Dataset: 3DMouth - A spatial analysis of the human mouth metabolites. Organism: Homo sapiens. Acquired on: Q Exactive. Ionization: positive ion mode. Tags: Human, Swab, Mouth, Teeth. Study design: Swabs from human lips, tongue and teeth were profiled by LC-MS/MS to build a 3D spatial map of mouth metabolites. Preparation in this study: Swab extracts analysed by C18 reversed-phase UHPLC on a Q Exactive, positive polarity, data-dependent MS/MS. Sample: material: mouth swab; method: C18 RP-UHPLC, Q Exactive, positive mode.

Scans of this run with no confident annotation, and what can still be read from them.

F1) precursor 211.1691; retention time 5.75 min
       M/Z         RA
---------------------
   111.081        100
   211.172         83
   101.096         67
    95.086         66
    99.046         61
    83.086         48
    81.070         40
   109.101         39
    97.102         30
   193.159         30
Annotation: Losses from the precursor: H2O to 193.159. By mass alone: 109.101 C8H13+, 99.046 C5H7O2+, 97.102 C7H13+, 95.086 C7H11+, 83.086 C6H11+, 81.070 C6H9+.

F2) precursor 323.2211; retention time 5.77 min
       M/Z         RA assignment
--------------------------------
   217.107        100
   323.224         86 C19H31O4+ precursor
   173.081         63 C8H13O4+
   155.072         52 C8H11O3+
   111.046         29  C6H7O2+
   277.214         16
   218.114         11
   129.056          9  C6H9O3+
   261.137          8
   156.076          8
Annotation: Best ion formula, uncertain: C19H31O4+. Another ion of the same compound would help confirm this. Confidence 0.67.

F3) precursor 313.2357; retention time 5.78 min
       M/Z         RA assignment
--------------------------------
   295.227        100 C18H31O3+
   277.216         65 C18H29O2+
   268.300         43
   149.062         40
    95.086         39   C7H11+
    81.071         31    C6H9+
   296.231         30
   109.102         24   C8H13+
   278.219         24
   139.088         22
Annotation: Ion C18H33O4+, likely [M+H]+ of C18H32O4; structure open. Confidence 0.72.

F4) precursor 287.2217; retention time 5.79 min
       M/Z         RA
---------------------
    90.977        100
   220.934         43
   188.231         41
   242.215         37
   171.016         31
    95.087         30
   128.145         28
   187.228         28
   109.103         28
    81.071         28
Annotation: Best ion formula, uncertain: C16H31O4+.

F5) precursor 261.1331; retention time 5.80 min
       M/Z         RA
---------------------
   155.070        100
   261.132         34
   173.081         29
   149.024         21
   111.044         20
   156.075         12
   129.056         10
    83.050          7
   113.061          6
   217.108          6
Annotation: Probably not a sample metabolite as such: magnesium adduct ion, MgC12H19N3O2+. Confidence 0.65.

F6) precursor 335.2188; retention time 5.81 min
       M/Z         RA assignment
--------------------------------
   335.219        100 C18H32NaO4+ precursor
   313.211         11
    89.061          6
    95.087          6   C7H11+
   121.102          5   C9H13+
   331.222          4
   313.174          4
   109.102          4   C8H13+
   135.118          3  C10H15+
   111.044          3  C6H7O2+
Annotation: Best ion formula, uncertain: C18H32NaO4+. This scan alone may not settle the call. Confidence 0.76.

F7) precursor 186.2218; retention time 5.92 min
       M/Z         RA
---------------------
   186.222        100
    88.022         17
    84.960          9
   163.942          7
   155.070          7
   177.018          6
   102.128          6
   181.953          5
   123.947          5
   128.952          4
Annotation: Best ion formula, uncertain: C12H28N+. This spectrum alone may not be enough to confirm it.

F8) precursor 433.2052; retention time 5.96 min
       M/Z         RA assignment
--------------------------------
   155.070        100 C8H11O3+
   433.206         32 C20H33O10+ precursor
   173.081         20 C8H13O4+
   111.044         14  C6H7O2+
   217.107         14 C10H17O5+
   156.074          9
   389.180          8 C18H29O9+
    83.050          7   C5H7O+
   127.075          5 C7H11O2+
    98.985          4
Annotation: Tentatively 1,4,7,14,17,20-hexaoxacyclohexacosane-8,13,21,26-tetrone, O=C1CCCCC(=O)OCCOCCOC(=O)CCCCC(=O)OCCOCCO1 (C20H32O10, [M+H]+). Likely class: Carboxylic acids and derivatives. Confidence 0.67.
Possible structures for C20H32O10 [M+H]+ (probability): 1,4,7,14,17,20-hexaoxacyclohexacosane-8,13,21,26-tetrone, O=C1CCCCC(=O)OCCOCCOC(=O)CCCCC(=O)OCCOCCO1 0.67; other 0.33

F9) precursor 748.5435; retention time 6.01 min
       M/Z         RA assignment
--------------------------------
    89.060        100  C4H9O2+
   133.086         43 C6H13O3+
    85.102         21   C6H13+
   177.114         13 C8H17O4+
   117.093         11 C6H13O2+
    87.045         11  C4H7O2+
   273.245          4
   134.090          3
    90.064          3
   141.165          3
Annotation: [M+NH4]+ of C36H74O14; a weak lead is CCCCCCCCCCOCCOCCOCCOCCOCCOCCOCCOCCOCCOCCOCCOCCOCCO or something close to it. Likely class: Organooxygen compounds. Confidence 0.58.
Possible structures for C36H74O14 [M+NH4]+ (probability): CCCCCCCCCCOCCOCCOCCOCCOCCOCCOCCOCCOCCOCCOCCOCCOCCO 0.58; other 0.42

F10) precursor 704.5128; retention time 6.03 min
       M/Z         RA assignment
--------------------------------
    89.060        100  C4H9O2+
   133.086         56 C6H13O3+
    85.102         22   C6H13+
   177.112         16 C8H17O4+
    87.045         11  C4H7O2+
   117.093          8 C6H13O2+
   229.216          6 C14H29O2+
    90.064          4
    99.117          4
   273.243          4
Annotation: [M+NH4]+ of C34H70O13; a weak lead is CCCCCCCCCCOCCOCCOCCOCCOCCOCCOCCOCCOCCOCCOCCOCCO or something close to it. Likely class: Organooxygen compounds. Confidence 0.54.
Possible structures for C34H70O13 [M+NH4]+ (probability): CCCCCCCCCCOCCOCCOCCOCCOCCOCCOCCOCCOCCOCCOCCOCCO 0.54; other 0.46

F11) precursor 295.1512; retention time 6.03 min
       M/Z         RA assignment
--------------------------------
   295.151        100 C14H24NaO5+ precursor
   277.217         20
    95.087         16   C7H11+
    81.071         15    C6H9+
   109.103         13   C8H13+
    97.102         10   C7H13+
   121.103         10   C9H13+
    83.087          9   C6H11+
   149.134          9  C11H17+
   107.087          8   C8H11+
Annotation: Ion C14H24NaO5+, likely [M+Na]+ of C14H24O5; structure open. Another ion of the same compound would help confirm this. Confidence 0.91.

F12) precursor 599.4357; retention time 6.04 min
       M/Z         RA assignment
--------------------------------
    89.060        100  C4H9O2+
   133.086         51 C6H13O3+
    85.102         21   C6H13+
   177.112         12 C8H17O4+
   117.091          8 C6H13O2+
   157.123          7 C9H17O2+
    87.045          6  C4H7O2+
    90.065          5
   229.219          4
   447.353          4
Annotation: [M+H]+ of C30H62O11; a weak lead is CCCCCCCCCCOCCOCCOCCOCCOCCOCCOCCOCCOCCOCCO or something close to it. Likely class: Organooxygen compounds. This scan alone may not settle the call. Confidence 0.51.
Possible structures for C30H62O11 [M+H]+ (probability): CCCCCCCCCCOCCOCCOCCOCCOCCOCCOCCOCCOCCOCCO 0.51; other 0.49

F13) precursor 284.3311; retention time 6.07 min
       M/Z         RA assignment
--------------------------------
   284.331        100 C19H42N+ precursor
   186.222         19 C12H28N+
    95.086          4
   187.227          3
    81.070          3
    83.087          2   C6H11+
    99.082          2
    97.103          2   C7H13+
   109.103          2
   102.129          2  C6H16N+
Annotation: Best ion formula, uncertain: C19H42N+. Confidence 0.77.

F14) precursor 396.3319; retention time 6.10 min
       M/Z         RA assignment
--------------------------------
    89.060        100  C4H9O2+
   133.086         55 C6H13O3+
   379.305         26 C20H43O6+
    85.102         24   C6H13+
   239.149         22 C10H23O6+
   177.112         10 C8H17O4+
   380.309          7
   229.216          6
    90.063          5
   151.096          4 C6H15O4+
Annotation: [M+NH4]+ of C20H42O6; a weak lead is 2-[2-[2-[2-(2-decoxyethoxy)ethoxy]ethoxy]ethoxy]ethanol, CCCCCCCCCCOCCOCCOCCOCCOCCO or something close to it. Likely class: Organooxygen compounds. Confidence 0.51.
Possible structures for C20H42O6 [M+NH4]+ (probability): 2-[2-[2-[2-(2-decoxyethoxy)ethoxy]ethoxy]ethoxy]ethanol, CCCCCCCCCCOCCOCCOCCOCCOCCO 0.51; CCCCC(C)CCCCOCCOCCOCCOCCOCCO 0.06; CCCCCCC(C)CCOCCOCCOCCOCCOCCO 0.05; CC(C)CCCCCCCOCCOCCOCCOCCOCCO 0.04; CCCCCC(C)CCCOCCOCCOCCOCCOCCO 0.04; other 0.30

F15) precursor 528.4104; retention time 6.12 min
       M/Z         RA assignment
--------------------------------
    89.060        100  C4H9O2+
   133.086         58 C6H13O3+
    85.102         24   C6H13+
   177.112         18 C8H17O4+
   511.383          9 C26H55O9+
   229.216          8 C14H29O2+
   117.091          7 C6H13O2+
   371.227          6 C16H35O9+
    90.063          5
    87.045          5  C4H7O2+
Annotation: [M+NH4]+ of C26H54O9; a weak lead is CCCCCCCCCCOCCOCCOCCOCCOCCOCCOCCOCCO or something close to it. Likely class: Organooxygen compounds. Confidence 0.69.
Possible structures for C26H54O9 [M+NH4]+ (probability): CCCCCCCCCCOCCOCCOCCOCCOCCOCCOCCOCCO 0.69; other 0.31
